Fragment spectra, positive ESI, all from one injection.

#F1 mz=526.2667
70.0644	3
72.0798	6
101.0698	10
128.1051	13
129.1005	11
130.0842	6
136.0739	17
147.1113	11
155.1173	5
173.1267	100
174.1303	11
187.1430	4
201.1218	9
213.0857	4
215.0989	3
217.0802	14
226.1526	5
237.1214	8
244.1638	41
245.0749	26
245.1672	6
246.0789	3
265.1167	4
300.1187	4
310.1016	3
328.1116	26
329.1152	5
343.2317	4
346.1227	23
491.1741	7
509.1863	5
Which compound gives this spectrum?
Small ions: 101.0698 C4H9N2O+, 72.0798 C4H10N+. Elutes at 2.7 min.

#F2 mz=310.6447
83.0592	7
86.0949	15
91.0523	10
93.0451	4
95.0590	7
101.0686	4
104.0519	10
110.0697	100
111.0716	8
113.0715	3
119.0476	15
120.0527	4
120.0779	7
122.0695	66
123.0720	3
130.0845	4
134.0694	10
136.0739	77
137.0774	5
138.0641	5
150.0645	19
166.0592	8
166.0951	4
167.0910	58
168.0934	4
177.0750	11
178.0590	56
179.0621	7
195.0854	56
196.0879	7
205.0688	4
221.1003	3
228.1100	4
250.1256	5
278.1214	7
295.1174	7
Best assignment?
Small ions: 110.0697 C5H8N3+, 95.0590 C5H7N2+, 86.0949 C5H12N+, 83.0592 C4H7N2+. Elutes at 2.8 min.

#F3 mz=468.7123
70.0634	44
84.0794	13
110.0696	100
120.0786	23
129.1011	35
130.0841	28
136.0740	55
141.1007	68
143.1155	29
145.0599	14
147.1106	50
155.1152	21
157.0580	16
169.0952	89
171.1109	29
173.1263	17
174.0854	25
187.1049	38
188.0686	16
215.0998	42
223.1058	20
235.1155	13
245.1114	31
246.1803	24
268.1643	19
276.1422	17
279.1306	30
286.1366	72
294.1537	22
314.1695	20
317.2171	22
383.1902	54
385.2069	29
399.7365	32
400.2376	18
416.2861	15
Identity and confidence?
Small ions: 147.1106 C6H15N2O2+, 110.0696 C5H8N3+, 84.0794 C5H10N+, 70.0634 C4H8N+. Elutes at 2.8 min.

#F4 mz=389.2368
70.0639	12	C4H8N+
84.0444	10	C4H6NO+
84.0791	23	C5H10N+
86.0949	73	C5H12N+
110.0701	17	C5H8N3+
120.0789	32
129.0641	35	C5H9N2O2+
129.1001	37	C6H13N2O+
130.0625	36
130.0841	27	C6H12NO2+
132.0788	45	C9H10N+
136.0764	10
143.1158	55	C7H15N2O+
147.1110	28	C6H15N2O2+
155.1165	26	C8H15N2O+
158.0833	16	C10H10N2+•
159.0895	65	C10H11N2+
170.0588	42	C11H8NO+
171.1112	14	C8H15N2O2+
183.1117	15	C9H15N2O2+
187.0849	24	C11H11N2O+
197.1059	12	C13H13N2+
200.1367	44	C9H18N3O2+
201.1223	14	C9H17N2O3+
216.0859	100	C9H14NO5+
219.1316	11	C9H19N2O4+
227.1006	12	C10H15N2O4+
230.1013	22	C10H16NO5+
240.0861	60
246.0968	15
260.1378	32	C14H18N3O2+
262.1379	51	C10H20N3O5+
268.0793	13
272.1114	11	C12H18NO6+
284.0988	14
300.1061	71
Annotation?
Ion C17H33N4O6+, likely [M+H]+ of C17H32N4O6; structure open. A better scan would help confirm this. Confidence 0.88. Elutes at 2.8 min.

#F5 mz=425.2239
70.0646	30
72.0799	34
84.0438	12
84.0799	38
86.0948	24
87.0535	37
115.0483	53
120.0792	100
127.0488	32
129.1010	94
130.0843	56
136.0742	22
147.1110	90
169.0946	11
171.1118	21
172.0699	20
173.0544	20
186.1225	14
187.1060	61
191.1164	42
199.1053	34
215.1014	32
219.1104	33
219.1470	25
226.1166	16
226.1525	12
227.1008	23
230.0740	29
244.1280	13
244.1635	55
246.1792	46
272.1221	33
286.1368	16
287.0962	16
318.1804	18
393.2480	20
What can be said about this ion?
Small ions: 147.1110 C6H15N2O2+, 127.0488 C5H7N2O2+, 115.0483 C4H7N2O2+, 87.0535 C3H7N2O+, 86.0948 C5H12N+, 84.0799 C5H10N+, 84.0438 C4H6NO+, 72.0799 C4H10N+, 70.0646 C4H8N+. Elutes at 2.8 min.

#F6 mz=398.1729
74.0592	4	C3H8NO+
101.0693	12	C4H9N2O+
110.0699	3
120.0792	81
121.0826	7
132.0790	4
133.0300	3
136.0741	6	C8H10NO+
150.0567	8	C5H12NO2S+
158.0948	17	C11H12N+
159.0963	3
160.0752	3
160.1098	5	C11H14N+
176.1053	30	C11H14NO+
177.1023	11
203.1154	4	C12H15N2O+
221.1264	100	C12H17N2O2+
222.1300	13
249.1207	5	C13H17N2O3+
297.1250	5	C14H21N2O3S+
Annotation?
[M+H]+ of C18H27N3O5S; a weak lead is Thr-Phe-Met, CSCCC(NC(=O)C(Cc1ccccc1)NC(=O)C(N)C(C)O)C(=O)O or something close to it. Confidence 0.65. Elutes at 2.8 min.
Structure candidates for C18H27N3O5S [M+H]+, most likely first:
Thr-Phe-Met, CSCCC(NC(=O)C(Cc1ccccc1)NC(=O)C(N)C(C)O)C(=O)O 0.65
none of these 0.35

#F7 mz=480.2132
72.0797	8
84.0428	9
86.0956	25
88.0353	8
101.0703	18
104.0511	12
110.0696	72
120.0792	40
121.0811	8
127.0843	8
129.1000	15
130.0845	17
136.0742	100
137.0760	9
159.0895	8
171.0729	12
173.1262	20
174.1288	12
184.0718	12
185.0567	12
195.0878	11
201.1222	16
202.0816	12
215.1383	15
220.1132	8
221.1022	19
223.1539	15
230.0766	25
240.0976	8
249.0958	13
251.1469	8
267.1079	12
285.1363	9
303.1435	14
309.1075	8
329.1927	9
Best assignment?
Small ions: 159.0895 C10H11N2+, 110.0696 C5H8N3+, 101.0703 C4H9N2O+, 86.0956 C5H12N+, 72.0797 C4H10N+. Elutes at 2.8 min.

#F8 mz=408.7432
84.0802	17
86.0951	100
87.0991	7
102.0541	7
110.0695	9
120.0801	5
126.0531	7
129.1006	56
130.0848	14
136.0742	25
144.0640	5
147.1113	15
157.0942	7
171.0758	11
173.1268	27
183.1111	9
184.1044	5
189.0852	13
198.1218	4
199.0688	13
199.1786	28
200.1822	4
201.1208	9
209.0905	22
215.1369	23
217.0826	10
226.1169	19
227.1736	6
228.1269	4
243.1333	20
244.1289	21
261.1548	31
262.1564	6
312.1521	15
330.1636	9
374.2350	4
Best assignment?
Small ions: 102.0541 C4H8NO2+, 86.0951 C5H12N+, 84.0802 C5H10N+. Elutes at 2.8 min.

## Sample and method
Organism or sample type: Mus musculus
MS platform: maXis
Study design: Fecal metabolomics of mice in a study of how CRTAM modulation affects the balance between gut microbiota and the mucosal immune system, at baseline and during enteric Salmonella infection. Fecal samples were collected from individual mice at several days around infection, alongside extraction blanks.
This injection: method: C18 reverse phase, positive ESI, Bruker maXis Impact; material: feces; time: day 15; treatment: Salmonella infection; sex: female; extract: 50% methanol; health: unhealthy (Salmonella infected)
Study: SEED - Mouse Fecal Samples
Tags: mouse, fecal, CMI, SEED
